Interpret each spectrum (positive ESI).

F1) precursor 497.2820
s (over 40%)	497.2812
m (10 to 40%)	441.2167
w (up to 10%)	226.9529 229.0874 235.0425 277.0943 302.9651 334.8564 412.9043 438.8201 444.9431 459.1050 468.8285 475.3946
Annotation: Best ion formula, uncertain: C28H43NaO4P+. Another ion of the same compound would help confirm this. It comes off at 448 s.

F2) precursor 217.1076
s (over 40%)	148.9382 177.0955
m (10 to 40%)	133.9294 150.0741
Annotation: Likely inorganic or metal-containing ion. A better scan would help confirm this. It comes off at 539 s.

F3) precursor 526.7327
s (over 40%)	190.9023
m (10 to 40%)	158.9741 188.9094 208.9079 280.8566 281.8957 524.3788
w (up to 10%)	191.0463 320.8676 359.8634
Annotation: Likely inorganic or metal-containing ion. A better scan would help confirm this. It comes off at 540 s.

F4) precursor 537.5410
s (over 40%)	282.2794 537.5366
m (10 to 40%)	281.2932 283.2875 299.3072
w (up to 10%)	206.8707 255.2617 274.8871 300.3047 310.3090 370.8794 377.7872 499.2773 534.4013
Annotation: Tentatively N-[2-(hexadecanoylamino)ethyl]hexadecanamide, CCCCCCCCCCCCCCCC(=O)NCCNC(=O)CCCCCCCCCCCCCCC or a related isomer (C34H68N2O2, [M+H]+). Class: Fatty Acyls. It comes off at 531 s.
Ranked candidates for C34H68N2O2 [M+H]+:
- N-[2-(hexadecanoylamino)ethyl]hexadecanamide, CCCCCCCCCCCCCCCC(=O)NCCNC(=O)CCCCCCCCCCCCCCC (0.64)
- none of these (0.36)
Annotated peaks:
- m/z 537.5366 precursor
- m/z 310.3090 C20H40NO+
- m/z 299.3072 C18H39N2O+
- m/z 282.2794 C18H36NO+
- m/z 281.2932 C18H37N2+

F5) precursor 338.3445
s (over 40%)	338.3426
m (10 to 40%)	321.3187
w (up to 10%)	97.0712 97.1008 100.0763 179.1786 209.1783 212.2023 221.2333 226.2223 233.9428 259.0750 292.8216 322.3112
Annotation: A weak lead: FA 22:1 amide, C22H43NO, [M+H]+. A better scan would help confirm this. It comes off at 506 s.
Annotated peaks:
- m/z 338.3426 precursor
- m/z 322.3112 C21H40NO+ (CH4 lost)
- m/z 321.3187 C22H41O+ (NH3 lost)
- m/z 212.2023 C13H26NO+ (C9H18 lost)
- m/z 179.1786 C13H23+ (C9H21NO lost)
- m/z 100.0763 C5H10NO+
- m/z 97.1008 C7H13+

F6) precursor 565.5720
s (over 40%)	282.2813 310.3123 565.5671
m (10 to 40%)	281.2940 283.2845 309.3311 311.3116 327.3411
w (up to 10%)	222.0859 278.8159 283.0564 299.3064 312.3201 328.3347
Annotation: Likely N-[2-(hexadecanoylamino)ethyl]octadecanamide, CCCCCCCCCCCCCCCCCC(=O)NCCNC(=O)CCCCCCCCCCCCCCC or a close isomer (C36H72N2O2, [M+H]+). It comes off at 517 s.
Ranked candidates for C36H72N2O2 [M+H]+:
- N-[2-(hexadecanoylamino)ethyl]octadecanamide, CCCCCCCCCCCCCCCCCC(=O)NCCNC(=O)CCCCCCCCCCCCCCC (0.72)
- none of these (0.28)
Annotated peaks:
- m/z 565.5671 precursor
- m/z 327.3411 C20H43N2O+
- m/z 310.3123 C20H40NO+
- m/z 299.3064 C18H39N2O+
- m/z 282.2813 C18H36NO+
- m/z 281.2940 C18H37N2+

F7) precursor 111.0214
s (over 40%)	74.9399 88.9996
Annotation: Best ion formula, uncertain: C2H8O3P+. A better scan would help confirm this. It comes off at 523 s.

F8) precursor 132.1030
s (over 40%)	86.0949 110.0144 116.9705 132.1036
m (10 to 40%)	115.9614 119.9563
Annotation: Ion C6H14NO2+, likely [M+H]+ of C6H13NO2; structure open. It comes off at 522 s.

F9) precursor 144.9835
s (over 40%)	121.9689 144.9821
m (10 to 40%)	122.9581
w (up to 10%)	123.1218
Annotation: Best ion formula, uncertain: C5H2N2NaS+. It comes off at 500 s.

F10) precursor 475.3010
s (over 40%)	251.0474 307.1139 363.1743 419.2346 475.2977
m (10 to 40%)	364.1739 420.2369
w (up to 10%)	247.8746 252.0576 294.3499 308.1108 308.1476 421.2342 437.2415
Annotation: Ion C28H44O4P+, likely [M+H]+ of C28H43O4P; structure open. It comes off at 448 s.
Ranked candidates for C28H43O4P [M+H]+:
- bis(2,4-ditert-butylphenyl) hydrogen phosphate, CC(C)(C)c1ccc(OP(=O)(O)Oc2ccc(C(C)(C)C)cc2C(C)(C)C)c(C(C)(C)C)c1 (0.30)
- bis(2,6-ditert-butylphenyl) hydrogen phosphate, CC(C)(C)c1cccc(C(C)(C)C)c1OP(=O)(O)Oc1c(C(C)(C)C)cccc1C(C)(C)C (0.07)
- CC(C)(C)CC(C)(C)c1ccc(OP(=O)(O)Oc2ccc(C(C)(C)CC(C)(C)C)cc2)cc1 (0.04)
- bis(3,5-ditert-butylphenyl) hydrogen phosphate, CC(C)(C)c1cc(OP(=O)(O)Oc2cc(C(C)(C)C)cc(C(C)(C)C)c2)cc(C(C)(C)C)c1 (0.03)
- none of these (0.56)
Annotated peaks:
- m/z 475.2977 precursor
- m/z 419.2346 C24H36O4P+ (C4H8 lost)
- m/z 363.1743 C20H28O4P+ (C8H16 lost)

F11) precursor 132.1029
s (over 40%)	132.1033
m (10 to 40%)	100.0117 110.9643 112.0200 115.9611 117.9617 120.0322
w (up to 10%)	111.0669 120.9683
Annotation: Ion formula C6H14NO2+; adduct and structure open. A better scan would help confirm this. Much of the strong signal is not assigned to this ion. It comes off at 523 s.

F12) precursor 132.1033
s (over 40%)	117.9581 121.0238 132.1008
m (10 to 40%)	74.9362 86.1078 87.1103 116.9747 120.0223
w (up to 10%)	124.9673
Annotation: Best ion formula, uncertain: C6H14NO2+. A better scan would help confirm this. Much of the strong signal is not assigned to this ion. It comes off at 505 s.

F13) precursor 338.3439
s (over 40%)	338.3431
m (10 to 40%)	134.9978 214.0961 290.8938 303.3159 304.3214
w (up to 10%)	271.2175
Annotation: Best ion formula, uncertain: C22H44NO+. A better scan would help confirm this. It comes off at 509 s.

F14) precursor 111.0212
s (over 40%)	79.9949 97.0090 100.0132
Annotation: Best ion formula, uncertain: C2H8O3P+. Much of the strong signal is not assigned to this ion. It comes off at 517 s.

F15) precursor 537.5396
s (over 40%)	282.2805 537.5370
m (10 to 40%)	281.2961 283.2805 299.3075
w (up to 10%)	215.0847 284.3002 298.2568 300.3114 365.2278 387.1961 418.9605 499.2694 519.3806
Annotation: Tentatively N-[2-(hexadecanoylamino)ethyl]hexadecanamide, CCCCCCCCCCCCCCCC(=O)NCCNC(=O)CCCCCCCCCCCCCCC or a related isomer (C34H68N2O2, [M+H]+). Class: Fatty Acyls. It comes off at 532 s.
Ranked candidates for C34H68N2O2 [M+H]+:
- N-[2-(hexadecanoylamino)ethyl]hexadecanamide, CCCCCCCCCCCCCCCC(=O)NCCNC(=O)CCCCCCCCCCCCCCC (0.68)
- none of these (0.32)
Annotated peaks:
- m/z 537.5370 precursor
- m/z 299.3075 C18H39N2O+
- m/z 282.2805 C18H36NO+
- m/z 281.2961 C18H37N2+

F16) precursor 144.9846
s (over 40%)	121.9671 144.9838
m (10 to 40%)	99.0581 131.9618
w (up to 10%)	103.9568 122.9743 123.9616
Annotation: Best ion formula, uncertain: C5H2N2NaS+. Much of the strong signal is not assigned to this ion. It comes off at 544 s.

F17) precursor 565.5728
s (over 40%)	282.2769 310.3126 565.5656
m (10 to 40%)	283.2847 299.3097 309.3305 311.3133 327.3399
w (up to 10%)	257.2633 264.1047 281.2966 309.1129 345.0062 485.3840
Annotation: Likely N-[2-(hexadecanoylamino)ethyl]octadecanamide, CCCCCCCCCCCCCCCCCC(=O)NCCNC(=O)CCCCCCCCCCCCCCC or a close isomer (C36H72N2O2, [M+H]+). Class: Fatty Acyls. A better scan would help confirm this. It comes off at 516 s.
Ranked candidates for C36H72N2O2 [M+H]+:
- N-[2-(hexadecanoylamino)ethyl]octadecanamide, CCCCCCCCCCCCCCCCCC(=O)NCCNC(=O)CCCCCCCCCCCCCCC (0.73)
- none of these (0.27)
Annotated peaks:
- m/z 565.5656 precursor
- m/z 327.3399 C20H43N2O+
- m/z 310.3126 C20H40NO+
- m/z 282.2769 C18H36NO+
- m/z 281.2966 C18H37N2+

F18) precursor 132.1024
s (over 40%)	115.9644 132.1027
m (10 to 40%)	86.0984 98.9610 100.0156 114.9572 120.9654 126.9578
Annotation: Ion C6H14NO2+, likely [M+H]+ of C6H13NO2; structure open. Much of the strong signal is not assigned to this ion. It comes off at 499 s.

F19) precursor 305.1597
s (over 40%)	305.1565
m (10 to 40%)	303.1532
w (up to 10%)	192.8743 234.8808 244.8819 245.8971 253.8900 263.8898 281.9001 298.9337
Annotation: Best ion formula, uncertain: C12H26NaO7+. Another ion of the same compound would help confirm this. It comes off at 523 s.

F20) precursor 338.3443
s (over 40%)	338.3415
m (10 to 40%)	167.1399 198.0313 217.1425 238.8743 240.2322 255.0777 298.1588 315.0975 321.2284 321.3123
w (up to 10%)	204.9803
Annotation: Best ion formula, uncertain: C22H44NO+. A better scan would help confirm this. It comes off at 508 s.

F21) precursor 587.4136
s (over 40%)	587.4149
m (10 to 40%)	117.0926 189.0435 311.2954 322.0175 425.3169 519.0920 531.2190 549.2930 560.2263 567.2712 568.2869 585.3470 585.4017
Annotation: Ion formula C30H60NaO9+; adduct and structure open. Another ion of the same compound would help confirm this. Much of the strong signal is not assigned to this ion. It comes off at 453 s.

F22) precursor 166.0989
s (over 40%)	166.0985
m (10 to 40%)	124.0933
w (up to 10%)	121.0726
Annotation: Best ion formula, uncertain: C8H12N3O+. A better scan would help confirm this. It comes off at 520 s.

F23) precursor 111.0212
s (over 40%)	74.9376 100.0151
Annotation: Best ion formula, uncertain: C2H8O3P+. A better scan would help confirm this. It comes off at 507 s.

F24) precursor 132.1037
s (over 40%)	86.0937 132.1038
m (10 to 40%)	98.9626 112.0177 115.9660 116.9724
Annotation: Best ion formula, uncertain: C6H14NO2+. A better scan would help confirm this. Much of the strong signal is not assigned to this ion. It comes off at 498 s.

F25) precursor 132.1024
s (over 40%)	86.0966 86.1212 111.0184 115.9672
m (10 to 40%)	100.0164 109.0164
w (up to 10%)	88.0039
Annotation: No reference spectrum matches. No formula scored well. Neutral losses: CH2O2 to 86.0966. Fragments with one fitting formula: 86.0966 C5H12N+. Possible markers: 86.0966 (leucine or isoleucine immonium). It comes off at 515 s.

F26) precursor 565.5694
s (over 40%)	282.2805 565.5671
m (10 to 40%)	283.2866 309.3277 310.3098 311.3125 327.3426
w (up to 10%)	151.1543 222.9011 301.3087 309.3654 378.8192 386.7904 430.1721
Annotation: Tentatively N-[2-(hexadecanoylamino)ethyl]octadecanamide, CCCCCCCCCCCCCCCCCC(=O)NCCNC(=O)CCCCCCCCCCCCCCC or a related isomer (C36H72N2O2, [M+H]+). A better scan would help confirm this. It comes off at 515 s.
Ranked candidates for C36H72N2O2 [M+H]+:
- N-[2-(hexadecanoylamino)ethyl]octadecanamide, CCCCCCCCCCCCCCCCCC(=O)NCCNC(=O)CCCCCCCCCCCCCCC (0.69)
- none of these (0.31)
Annotated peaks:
- m/z 565.5671 precursor
- m/z 310.3098 C20H40NO+
- m/z 309.3277 C20H41N2+
- m/z 301.3087 C19H41O2+
- m/z 282.2805 C18H36NO+

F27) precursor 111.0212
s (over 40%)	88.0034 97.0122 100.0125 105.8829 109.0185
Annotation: Best ion formula, uncertain: C2H8O3P+. A better scan would help confirm this. Much of the strong signal is not assigned to this ion. It comes off at 472 s.

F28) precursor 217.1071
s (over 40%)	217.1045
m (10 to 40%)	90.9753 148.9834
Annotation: Likely inorganic or metal-containing ion. A better scan would help confirm this. It comes off at 540 s.

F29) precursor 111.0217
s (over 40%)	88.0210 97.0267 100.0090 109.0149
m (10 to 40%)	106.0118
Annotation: Best ion formula, uncertain: C2H8O3P+. A better scan would help confirm this. It comes off at 468 s.

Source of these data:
Sample origin: Homo sapiens
Mass spectrometer: maXis
Sample: material: facial skin swab; clinical group: healthy; extract: ethanol-water 1:1; method: C18 reverse phase, ESI positive, maXis
Title: Shiseido skin samples
MassIVE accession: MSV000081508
